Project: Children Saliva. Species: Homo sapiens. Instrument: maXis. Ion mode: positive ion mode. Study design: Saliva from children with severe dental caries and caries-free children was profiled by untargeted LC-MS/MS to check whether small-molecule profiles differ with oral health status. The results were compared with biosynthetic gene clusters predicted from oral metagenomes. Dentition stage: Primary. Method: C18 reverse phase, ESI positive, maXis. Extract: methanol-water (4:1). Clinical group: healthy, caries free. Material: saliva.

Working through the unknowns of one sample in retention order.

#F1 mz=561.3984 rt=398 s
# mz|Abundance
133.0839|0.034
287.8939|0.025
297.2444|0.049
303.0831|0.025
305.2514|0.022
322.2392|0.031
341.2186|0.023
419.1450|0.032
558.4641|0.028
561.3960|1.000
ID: Ion formula probably C28H58NaO9+. This ion alone may not settle the call.

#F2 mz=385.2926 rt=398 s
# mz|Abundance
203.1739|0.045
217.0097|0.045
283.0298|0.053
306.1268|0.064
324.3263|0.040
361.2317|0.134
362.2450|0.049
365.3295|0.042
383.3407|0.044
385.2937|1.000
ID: Unassigned.

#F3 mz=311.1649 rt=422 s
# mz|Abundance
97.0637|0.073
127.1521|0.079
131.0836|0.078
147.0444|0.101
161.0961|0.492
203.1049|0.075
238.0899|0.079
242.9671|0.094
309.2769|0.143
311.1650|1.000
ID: Likely formula C20H22O3 ([M+H]+, ion C20H23O3+).

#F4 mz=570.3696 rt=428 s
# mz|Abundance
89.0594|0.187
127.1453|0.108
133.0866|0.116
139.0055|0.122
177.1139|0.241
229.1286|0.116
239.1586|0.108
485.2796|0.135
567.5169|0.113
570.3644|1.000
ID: By mass alone: 133.0866 C6H13O3+, 89.0594 C4H9O2+. Possible markers: 133.0866 (polyethylene glycol unit), 89.0594 (polyethylene glycol unit).

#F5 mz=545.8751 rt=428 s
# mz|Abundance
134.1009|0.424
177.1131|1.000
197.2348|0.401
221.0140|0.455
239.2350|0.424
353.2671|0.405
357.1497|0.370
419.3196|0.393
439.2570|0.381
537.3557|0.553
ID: No annotation.

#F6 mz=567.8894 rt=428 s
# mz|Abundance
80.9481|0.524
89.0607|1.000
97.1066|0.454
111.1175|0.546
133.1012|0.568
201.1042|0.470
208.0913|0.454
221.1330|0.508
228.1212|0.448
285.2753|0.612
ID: By mass alone: 133.1012 C10H13+, 111.1175 C8H15+, 89.0607 C4H9O2+. Possible markers: 89.0607 (polyethylene glycol unit).

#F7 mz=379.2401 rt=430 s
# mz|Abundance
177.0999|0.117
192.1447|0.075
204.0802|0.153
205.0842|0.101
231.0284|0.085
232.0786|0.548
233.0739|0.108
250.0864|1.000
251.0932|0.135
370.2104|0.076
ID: Likely Octocrylene, CCCCC(CC)COC(=O)C(C#N)=C(c1ccccc1)c1ccccc1 (C24H27NO2, [M+NH4]+). This ion alone may not settle the call. (p = 0.85).
Peaks: 204.0802 = C15H10N+ (*C(C#N)=C(c1ccccc1)c1ccccc1); 250.0864 = C16H12NO2+ (*OC(=O)C(C#N)=C(c1ccccc1)c1ccccc1); 251.0932 = C16H13NO2+•

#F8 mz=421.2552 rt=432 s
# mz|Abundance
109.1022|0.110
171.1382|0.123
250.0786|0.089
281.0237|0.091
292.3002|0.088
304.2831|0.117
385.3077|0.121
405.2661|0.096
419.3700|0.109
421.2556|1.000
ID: By mass alone: 109.1022 C8H13+.
